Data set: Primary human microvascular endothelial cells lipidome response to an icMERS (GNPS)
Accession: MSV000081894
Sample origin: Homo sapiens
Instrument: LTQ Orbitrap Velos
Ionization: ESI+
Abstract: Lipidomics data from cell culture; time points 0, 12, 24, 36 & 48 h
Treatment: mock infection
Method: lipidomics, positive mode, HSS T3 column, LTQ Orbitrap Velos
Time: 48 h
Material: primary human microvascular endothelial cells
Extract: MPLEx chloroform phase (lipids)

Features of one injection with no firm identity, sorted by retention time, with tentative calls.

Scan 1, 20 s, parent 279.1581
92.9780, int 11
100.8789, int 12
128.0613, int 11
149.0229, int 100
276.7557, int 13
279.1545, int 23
No annotation.

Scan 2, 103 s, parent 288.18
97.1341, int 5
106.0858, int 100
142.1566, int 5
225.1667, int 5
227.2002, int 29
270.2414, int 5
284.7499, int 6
By mass alone: 106.0858 C4H12NO2+.

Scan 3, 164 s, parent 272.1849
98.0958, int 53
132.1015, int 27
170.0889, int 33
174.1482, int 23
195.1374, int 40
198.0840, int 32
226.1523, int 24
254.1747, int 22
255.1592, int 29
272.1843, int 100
By mass alone: 174.1482 C9H20NO2+, 132.1015 C6H14NO2+, 98.0958 C6H12N+.

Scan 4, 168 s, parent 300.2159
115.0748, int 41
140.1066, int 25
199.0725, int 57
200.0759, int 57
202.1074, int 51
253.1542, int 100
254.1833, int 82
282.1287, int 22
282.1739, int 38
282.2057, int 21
By mass alone: 140.1066 C8H14NO+, 115.0748 C6H11O2+.

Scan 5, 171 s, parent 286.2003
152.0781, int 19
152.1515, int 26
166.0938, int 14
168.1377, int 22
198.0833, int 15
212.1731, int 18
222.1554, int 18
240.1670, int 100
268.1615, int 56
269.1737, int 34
By mass alone: 168.1377 C10H18NO+.

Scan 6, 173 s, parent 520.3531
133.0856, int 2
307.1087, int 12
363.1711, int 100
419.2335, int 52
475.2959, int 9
Not annotated.

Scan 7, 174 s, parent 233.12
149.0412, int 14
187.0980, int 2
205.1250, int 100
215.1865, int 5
Unassigned.

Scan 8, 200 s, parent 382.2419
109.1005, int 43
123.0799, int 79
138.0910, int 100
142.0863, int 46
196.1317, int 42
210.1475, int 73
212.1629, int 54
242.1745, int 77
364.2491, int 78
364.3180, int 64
By mass alone: 142.0863 C7H12NO2+, 138.0910 C8H12NO+, 123.0799 C8H11O+, 109.1005 C8H13+.

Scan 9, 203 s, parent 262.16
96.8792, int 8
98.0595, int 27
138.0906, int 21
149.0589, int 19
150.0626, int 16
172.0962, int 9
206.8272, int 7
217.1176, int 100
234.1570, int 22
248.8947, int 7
No annotation.

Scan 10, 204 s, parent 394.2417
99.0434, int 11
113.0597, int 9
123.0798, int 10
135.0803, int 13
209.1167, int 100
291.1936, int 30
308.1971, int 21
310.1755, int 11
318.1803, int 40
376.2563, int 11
By mass alone: 135.0803 C9H11O+, 113.0597 C6H9O2+.

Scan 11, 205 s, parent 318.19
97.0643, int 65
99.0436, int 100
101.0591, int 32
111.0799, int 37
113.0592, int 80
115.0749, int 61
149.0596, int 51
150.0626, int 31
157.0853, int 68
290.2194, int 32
By mass alone: 157.0853 C8H13O3+, 115.0749 C6H11O2+, 113.0592 C6H9O2+, 111.0799 C7H11O+, 99.0436 C5H7O2+, 97.0643 C6H9O+.

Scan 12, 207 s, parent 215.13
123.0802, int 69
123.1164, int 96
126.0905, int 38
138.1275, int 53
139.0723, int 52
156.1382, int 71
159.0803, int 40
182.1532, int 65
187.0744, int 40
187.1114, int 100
By mass alone: 138.1275 C9H16N+, 123.1164 C9H15+.

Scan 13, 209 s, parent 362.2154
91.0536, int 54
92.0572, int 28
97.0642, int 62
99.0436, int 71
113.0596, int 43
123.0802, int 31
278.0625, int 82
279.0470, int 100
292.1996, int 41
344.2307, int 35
By mass alone: 123.0802 C8H11O+, 113.0596 C6H9O2+, 99.0436 C5H7O2+, 91.0536 C7H7+.

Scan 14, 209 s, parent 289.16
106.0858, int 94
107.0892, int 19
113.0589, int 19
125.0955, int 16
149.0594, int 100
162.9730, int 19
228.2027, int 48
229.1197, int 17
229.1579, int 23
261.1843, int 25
By mass alone: 125.0955 C8H13O+, 106.0858 C4H12NO2+.

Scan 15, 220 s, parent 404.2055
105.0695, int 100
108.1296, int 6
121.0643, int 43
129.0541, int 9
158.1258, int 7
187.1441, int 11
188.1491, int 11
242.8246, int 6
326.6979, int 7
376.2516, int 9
By mass alone: 129.0541 C6H9O3+, 121.0643 C8H9O+, 105.0695 C8H9+.

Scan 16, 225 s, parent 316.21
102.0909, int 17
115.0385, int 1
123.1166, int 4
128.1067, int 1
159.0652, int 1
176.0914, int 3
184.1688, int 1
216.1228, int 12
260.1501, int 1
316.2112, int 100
By mass alone: 123.1166 C9H15+, 102.0909 C5H12NO+.

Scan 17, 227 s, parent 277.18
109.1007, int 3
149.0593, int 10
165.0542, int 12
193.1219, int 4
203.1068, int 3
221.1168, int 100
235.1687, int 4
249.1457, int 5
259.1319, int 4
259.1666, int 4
Unassigned.

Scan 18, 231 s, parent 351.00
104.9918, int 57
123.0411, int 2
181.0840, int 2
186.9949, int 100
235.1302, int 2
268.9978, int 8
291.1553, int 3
Probably not a sample metabolite as such: salt cluster ion, C8H12O8Na5+. Estimated probability 0.97.

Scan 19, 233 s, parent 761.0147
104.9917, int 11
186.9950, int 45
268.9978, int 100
Probably not a sample metabolite as such: salt cluster ion, C18H27O18Na10+. Estimated probability 0.85.

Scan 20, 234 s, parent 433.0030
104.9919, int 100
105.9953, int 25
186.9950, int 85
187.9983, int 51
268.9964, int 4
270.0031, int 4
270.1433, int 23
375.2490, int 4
Probably not a sample metabolite as such: salt cluster ion, C10H15O10Na6+. Estimated probability 0.68.

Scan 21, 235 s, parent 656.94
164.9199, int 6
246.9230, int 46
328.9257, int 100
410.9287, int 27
Reads as inorganic or metal-containing ion. Estimated probability 0.80.

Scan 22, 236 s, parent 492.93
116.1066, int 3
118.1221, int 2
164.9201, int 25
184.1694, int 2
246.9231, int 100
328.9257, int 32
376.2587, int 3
Reads as inorganic or metal-containing ion. Estimated probability 0.80.

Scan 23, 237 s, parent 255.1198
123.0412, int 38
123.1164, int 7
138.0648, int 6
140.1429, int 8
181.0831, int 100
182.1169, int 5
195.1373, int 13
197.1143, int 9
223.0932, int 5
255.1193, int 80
By mass alone: 123.1164 C9H15+.

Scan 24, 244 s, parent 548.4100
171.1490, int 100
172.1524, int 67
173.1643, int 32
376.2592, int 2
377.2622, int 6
By mass alone: 173.1643 C9H21N2O+, 171.1490 C9H19N2O+.

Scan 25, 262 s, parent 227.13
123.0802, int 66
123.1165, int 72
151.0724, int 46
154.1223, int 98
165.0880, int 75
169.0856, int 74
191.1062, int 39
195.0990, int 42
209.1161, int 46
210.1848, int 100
By mass alone: 123.1165 C9H15+.

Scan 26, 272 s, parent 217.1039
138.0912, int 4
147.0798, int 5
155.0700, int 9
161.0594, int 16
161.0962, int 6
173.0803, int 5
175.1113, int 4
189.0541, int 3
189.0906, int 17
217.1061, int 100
By mass alone: 138.0912 C8H12NO+.

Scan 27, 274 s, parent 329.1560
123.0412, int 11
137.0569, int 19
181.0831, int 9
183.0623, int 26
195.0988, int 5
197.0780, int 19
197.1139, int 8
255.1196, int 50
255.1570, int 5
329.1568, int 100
Unknown.

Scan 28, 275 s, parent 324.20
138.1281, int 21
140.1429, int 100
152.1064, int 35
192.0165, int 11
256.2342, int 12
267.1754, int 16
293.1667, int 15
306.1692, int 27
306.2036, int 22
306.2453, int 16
By mass alone: 152.1064 C9H14NO+, 140.1429 C9H18N+.

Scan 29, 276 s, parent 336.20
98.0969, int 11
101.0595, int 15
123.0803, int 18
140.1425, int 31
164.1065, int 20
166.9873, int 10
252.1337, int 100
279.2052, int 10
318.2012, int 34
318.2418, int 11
By mass alone: 164.1065 C10H14NO+, 140.1425 C9H18N+, 123.0803 C8H11O+, 101.0595 C5H9O2+.

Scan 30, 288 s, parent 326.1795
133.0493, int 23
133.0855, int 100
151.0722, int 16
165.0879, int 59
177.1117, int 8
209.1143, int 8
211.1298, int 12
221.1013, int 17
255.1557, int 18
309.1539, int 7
By mass alone: 133.0855 C6H13O3+, 133.0493 C5H9O4+.

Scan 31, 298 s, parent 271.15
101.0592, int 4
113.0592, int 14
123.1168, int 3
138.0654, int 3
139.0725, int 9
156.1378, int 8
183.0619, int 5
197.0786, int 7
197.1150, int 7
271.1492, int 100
By mass alone: 138.0654 C6H8N3O+, 101.0592 C5H9O2+.

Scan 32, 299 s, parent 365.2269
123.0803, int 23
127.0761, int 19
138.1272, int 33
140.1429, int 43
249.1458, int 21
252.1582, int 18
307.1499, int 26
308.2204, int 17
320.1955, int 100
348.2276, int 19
By mass alone: 140.1429 C9H18N+, 138.1272 C9H16N+, 123.0803 C8H11O+.

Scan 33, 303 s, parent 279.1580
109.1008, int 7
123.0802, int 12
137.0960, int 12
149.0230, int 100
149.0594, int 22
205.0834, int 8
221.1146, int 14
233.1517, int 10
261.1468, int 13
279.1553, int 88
By mass alone: 137.0960 C9H13O+, 123.0802 C8H11O+, 109.1008 C8H13+. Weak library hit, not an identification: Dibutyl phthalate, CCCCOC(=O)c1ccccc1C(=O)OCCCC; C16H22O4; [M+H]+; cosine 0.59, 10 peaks.

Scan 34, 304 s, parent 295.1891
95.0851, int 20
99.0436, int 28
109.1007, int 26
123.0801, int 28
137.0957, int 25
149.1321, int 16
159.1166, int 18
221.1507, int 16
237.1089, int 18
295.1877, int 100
By mass alone: 159.1166 C12H15+, 149.1321 C11H17+, 137.0957 C9H13O+, 123.0801 C8H11O+, 109.1007 C8H13+, 99.0436 C5H7O2+, 95.0851 C7H11+.
